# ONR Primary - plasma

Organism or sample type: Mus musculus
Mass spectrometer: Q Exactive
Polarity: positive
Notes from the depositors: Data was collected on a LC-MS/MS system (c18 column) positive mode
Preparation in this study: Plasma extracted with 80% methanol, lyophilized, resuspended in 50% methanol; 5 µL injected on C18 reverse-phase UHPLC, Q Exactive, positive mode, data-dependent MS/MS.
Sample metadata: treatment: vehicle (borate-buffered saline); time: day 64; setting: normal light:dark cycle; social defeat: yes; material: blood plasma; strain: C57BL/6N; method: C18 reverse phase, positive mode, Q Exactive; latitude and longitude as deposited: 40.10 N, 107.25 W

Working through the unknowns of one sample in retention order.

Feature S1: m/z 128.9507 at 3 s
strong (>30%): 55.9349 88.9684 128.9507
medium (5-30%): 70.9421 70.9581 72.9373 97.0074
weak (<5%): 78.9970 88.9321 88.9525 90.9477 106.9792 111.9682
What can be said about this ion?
Reads as inorganic or metal-containing ion.

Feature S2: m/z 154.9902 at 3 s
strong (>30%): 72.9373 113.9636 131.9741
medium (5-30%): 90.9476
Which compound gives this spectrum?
Reads as inorganic or metal-containing ion.

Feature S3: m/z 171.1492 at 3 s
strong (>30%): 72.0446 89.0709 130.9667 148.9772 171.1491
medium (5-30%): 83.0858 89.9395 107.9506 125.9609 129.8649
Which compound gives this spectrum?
[M+H]+ of C9H18N2O; best candidate, uncertain: 3-Cyclohexyl-1,1-dimethylurea, CN(C)C(=O)NC1CCCCC1.
Fragment ions: 72.0446: C3H6NO+ loss of C6H13N | 83.0858: C6H11+ loss of C3H8N2O | 89.0709: C3H9N2O+ loss of C6H10 | 171.1491: precursor
Chance of each structure for C9H18N2O [M+H]+: 3-Cyclohexyl-1,1-dimethylurea, CN(C)C(=O)NC1CCCCC1 (59%) | not listed (41%)

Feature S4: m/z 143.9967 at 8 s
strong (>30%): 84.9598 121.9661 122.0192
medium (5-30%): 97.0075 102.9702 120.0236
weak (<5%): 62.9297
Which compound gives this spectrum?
Reads as inorganic or metal-containing ion. This scan alone may not settle the call.

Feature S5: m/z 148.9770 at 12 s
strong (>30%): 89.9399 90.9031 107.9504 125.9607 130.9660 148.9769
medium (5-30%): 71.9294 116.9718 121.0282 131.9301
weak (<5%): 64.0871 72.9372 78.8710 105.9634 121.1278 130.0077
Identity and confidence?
Reads as inorganic or metal-containing ion.

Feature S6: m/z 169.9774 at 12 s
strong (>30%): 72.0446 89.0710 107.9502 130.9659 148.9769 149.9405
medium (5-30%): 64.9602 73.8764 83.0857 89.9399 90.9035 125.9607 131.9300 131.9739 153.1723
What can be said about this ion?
Reads as inorganic or metal-containing ion.

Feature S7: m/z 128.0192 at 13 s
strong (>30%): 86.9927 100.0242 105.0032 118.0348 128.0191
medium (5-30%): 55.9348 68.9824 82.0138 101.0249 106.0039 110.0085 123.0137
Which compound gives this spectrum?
Reads as magnesium adduct ion (MgC3H6NO3+).

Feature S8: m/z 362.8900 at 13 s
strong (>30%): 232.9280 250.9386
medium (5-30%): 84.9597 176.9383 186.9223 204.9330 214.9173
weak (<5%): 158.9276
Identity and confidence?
Reads as inorganic or metal-containing ion.

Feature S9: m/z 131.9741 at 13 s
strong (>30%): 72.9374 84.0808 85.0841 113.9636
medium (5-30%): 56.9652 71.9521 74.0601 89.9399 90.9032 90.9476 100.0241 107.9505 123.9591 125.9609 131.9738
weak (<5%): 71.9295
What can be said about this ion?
Reads as inorganic or metal-containing ion.

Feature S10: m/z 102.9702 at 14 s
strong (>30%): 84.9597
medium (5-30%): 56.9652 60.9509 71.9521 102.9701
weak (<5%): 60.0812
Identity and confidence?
Reads as inorganic or metal-containing ion. This scan alone may not settle the call.

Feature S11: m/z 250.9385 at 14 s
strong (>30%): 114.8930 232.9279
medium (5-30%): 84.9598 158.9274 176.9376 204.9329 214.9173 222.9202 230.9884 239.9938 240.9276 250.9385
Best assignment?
Reads as inorganic or metal-containing ion.

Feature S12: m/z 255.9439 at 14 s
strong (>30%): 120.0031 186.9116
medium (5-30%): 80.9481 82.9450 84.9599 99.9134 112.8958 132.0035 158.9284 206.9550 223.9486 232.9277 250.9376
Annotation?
Reads as inorganic or metal-containing ion.

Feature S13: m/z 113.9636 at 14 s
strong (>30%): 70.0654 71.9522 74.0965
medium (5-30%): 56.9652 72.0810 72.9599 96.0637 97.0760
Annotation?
Reads as iron adduct ion (FeC2H4NO+). This scan alone may not settle the call.

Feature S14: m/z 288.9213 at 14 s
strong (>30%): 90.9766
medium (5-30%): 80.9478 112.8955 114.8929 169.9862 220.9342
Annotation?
Reads as inorganic or metal-containing ion.

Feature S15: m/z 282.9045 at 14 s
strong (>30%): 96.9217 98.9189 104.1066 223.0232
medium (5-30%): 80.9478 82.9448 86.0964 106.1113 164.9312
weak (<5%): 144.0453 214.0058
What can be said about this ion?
Reads as inorganic or metal-containing ion. This scan alone may not settle the call.

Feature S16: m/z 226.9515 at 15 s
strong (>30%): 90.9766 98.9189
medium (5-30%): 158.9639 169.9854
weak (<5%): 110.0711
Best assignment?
Reads as inorganic or metal-containing ion.

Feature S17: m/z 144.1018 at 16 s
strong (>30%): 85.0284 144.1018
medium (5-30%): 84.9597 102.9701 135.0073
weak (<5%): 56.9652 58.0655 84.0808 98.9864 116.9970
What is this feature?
The ion is C7H14NO2+. This scan alone may not settle the call.
Fragment ions: 58.0655: C3H8N+ loss of C4H6O2 | 84.0808: C5H10N+ loss of C2H4O2 | 85.0284: C4H5O2+ loss of C3H9N | 144.1018: precursor
Chance of each structure for C7H14NO2 [M]+: 4-(trimethylammonio)but-2-enoate, C[N+](C)(C)CC=CC(=O)O (25%) | not listed (75%)

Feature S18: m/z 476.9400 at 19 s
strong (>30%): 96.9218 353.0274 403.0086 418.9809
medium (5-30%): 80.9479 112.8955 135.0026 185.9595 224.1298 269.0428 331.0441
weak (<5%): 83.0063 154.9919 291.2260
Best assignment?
Reads as inorganic or metal-containing ion.

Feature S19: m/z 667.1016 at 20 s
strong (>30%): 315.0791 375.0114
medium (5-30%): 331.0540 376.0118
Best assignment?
Candidate ion formulas, none certain: C20H30N4NaO16P2+ 0.34.

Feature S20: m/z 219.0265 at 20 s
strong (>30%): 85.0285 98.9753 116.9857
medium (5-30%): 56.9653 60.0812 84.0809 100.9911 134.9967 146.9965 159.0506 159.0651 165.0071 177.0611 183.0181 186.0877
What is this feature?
Low-mass fragments fit 85.0285 C4H5O2+.

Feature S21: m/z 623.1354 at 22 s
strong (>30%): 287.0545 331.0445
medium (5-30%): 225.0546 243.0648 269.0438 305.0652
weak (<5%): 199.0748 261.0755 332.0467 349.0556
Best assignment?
Candidate ion formulas, none certain: C26H27N2O16+ 0.32; C29H28NaO14+ 0.19.

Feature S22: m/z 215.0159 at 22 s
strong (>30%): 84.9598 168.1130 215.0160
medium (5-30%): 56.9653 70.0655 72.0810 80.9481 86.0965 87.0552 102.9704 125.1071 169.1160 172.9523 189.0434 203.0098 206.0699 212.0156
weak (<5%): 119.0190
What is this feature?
Ion formula probably C6H8NaO7+. This spectrum alone may not be enough to confirm it. Some main peaks are unassigned, so the spectrum may be mixed.

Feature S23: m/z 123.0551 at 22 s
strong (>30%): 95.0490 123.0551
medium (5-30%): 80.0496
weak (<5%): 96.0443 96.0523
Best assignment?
The ion is C6H7N2O+.

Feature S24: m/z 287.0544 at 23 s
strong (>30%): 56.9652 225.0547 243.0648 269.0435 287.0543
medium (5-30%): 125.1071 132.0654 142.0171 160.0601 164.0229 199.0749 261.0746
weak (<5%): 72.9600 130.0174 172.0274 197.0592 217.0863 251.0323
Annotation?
Mass differences fit H2O to 269.0435, CO2 to 243.0648. Low-mass fragments fit 160.0601 C6H10NO4+, 132.0654 C5H10NO3+.

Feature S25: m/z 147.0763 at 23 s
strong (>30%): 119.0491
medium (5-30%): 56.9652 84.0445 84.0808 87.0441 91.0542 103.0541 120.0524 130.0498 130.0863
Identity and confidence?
The ion is C5H11N2O3+. Some main peaks are unassigned, so the spectrum may be mixed.
